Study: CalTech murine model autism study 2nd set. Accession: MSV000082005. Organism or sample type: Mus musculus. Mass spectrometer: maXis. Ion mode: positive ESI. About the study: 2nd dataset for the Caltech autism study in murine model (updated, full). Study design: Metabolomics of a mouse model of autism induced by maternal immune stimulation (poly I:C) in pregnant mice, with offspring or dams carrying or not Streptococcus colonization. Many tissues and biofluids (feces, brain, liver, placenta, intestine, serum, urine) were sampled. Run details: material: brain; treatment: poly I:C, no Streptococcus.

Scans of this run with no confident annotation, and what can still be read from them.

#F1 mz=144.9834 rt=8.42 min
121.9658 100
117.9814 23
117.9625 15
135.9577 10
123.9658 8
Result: Likely inorganic or metal-containing ion.

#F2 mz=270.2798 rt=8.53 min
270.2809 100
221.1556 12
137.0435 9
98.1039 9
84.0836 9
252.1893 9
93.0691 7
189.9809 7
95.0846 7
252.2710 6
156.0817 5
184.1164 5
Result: Ion formula probably C17H36NO+.

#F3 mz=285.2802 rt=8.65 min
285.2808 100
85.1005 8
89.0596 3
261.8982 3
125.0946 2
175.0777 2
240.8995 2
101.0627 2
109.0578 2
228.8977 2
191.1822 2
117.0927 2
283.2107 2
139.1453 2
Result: Composition C18H37O2+; not identified further.

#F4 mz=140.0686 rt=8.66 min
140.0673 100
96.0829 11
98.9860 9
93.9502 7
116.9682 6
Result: Ion formula probably C5H11NNaO2+. Another ion of the same compound would help confirm this.

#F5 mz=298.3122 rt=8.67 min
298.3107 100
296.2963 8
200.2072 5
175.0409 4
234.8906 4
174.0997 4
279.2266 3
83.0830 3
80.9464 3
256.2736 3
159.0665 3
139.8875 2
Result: Ion formula probably C19H40NO+.

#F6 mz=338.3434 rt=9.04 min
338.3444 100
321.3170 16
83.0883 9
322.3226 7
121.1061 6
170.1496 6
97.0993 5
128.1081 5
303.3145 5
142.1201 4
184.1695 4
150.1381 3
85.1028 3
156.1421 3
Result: A weak lead: FA 22:1 amide, C22H43NO, [M+H]+.

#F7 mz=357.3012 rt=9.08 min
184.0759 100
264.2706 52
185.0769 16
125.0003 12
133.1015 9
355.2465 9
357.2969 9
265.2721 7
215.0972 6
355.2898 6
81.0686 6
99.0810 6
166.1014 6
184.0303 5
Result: Low-mass fragments fit 133.1015 C10H13+. Ranked ion formulas (unconfirmed): C22H37N4+ 0.16.

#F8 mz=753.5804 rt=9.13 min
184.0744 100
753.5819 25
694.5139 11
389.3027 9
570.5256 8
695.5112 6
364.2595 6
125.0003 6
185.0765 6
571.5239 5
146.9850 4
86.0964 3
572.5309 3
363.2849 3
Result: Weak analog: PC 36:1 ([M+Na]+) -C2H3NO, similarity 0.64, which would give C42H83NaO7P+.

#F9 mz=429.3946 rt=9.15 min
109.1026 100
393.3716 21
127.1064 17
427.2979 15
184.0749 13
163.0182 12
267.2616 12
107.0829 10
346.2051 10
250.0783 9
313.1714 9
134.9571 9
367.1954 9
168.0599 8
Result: Ion formula probably C26H53O4+.
Assigned peaks: 393.3716: C26H49O2+ (2 H2O lost); 109.1026: C8H13+

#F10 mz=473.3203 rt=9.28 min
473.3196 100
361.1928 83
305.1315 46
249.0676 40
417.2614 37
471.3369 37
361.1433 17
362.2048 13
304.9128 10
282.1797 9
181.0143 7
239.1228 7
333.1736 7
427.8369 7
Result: Likely formula C29H45O3P ([M+H]+, ion C29H46O3P+). This scan alone may not settle the call.
Structure candidates for C29H45O3P [M+H]+, most likely first: CC(C)(C)c1ccc(OP(C)(=O)Oc2ccc(C(C)(C)C)cc2C(C)(C)C)c(C(C)(C)C)c1: 20%; bis(2,4-ditert-butylphenyl) methyl phosphite, COP(Oc1ccc(C(C)(C)C)cc1C(C)(C)C)Oc1ccc(C(C)(C)C)cc1C(C)(C)C: 11%; Cc1cc(C(C)(C)C)c(OP(O)Oc2ccc(C(C)(C)C)cc2C(C)(C)C)c(C(C)(C)C)c1: 9%; none of these: 60%
Assigned peaks: 473.3196: C29H46O3P+ precursor; 362.2048: C21H31O3P+•; 361.1928: C21H30O3P+ (C8H16 lost); 305.1315: C17H22O3P+ (C12H24 lost); 249.0676: C13H14O3P+

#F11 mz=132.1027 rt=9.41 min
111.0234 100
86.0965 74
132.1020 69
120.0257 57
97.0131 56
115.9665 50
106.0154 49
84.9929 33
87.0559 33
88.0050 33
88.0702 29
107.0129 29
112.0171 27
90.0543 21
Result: Composition C6H14NO2+; not identified further. Some main peaks are unassigned, so the spectrum may be mixed.

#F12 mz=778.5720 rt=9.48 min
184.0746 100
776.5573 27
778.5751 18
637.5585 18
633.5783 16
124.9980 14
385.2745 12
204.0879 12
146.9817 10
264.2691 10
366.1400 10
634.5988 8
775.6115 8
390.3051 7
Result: Ion formula probably C45H81NO7P+. This scan alone may not settle the call.
Assigned peaks: 778.5751: C45H81NO7P+ precursor; 637.5585: C43H73O3+ (C2H8NO4P lost); 634.5988: C44H76NO+ (CH5O6P lost); 264.2691: C18H34N+; 184.0746: C5H15NO4P+

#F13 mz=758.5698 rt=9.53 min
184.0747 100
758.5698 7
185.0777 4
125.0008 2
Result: A weak lead: PC 34:2, C42H80NO8P, [M+H]+.
Assigned peaks: 758.5698: C42H81NO8P+ precursor; 184.0747: C5H15NO4P+

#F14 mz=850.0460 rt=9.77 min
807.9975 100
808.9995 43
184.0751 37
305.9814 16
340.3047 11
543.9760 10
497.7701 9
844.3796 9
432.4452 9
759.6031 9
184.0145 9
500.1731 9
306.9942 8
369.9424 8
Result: Neutral losses: C3H6 to 807.9975.

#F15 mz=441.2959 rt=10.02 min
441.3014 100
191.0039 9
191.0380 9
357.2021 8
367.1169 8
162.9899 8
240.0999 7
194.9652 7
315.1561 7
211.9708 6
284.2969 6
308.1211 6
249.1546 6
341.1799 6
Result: Ion formula probably C26H42NaO4+. Another ion of the same compound would help confirm this.
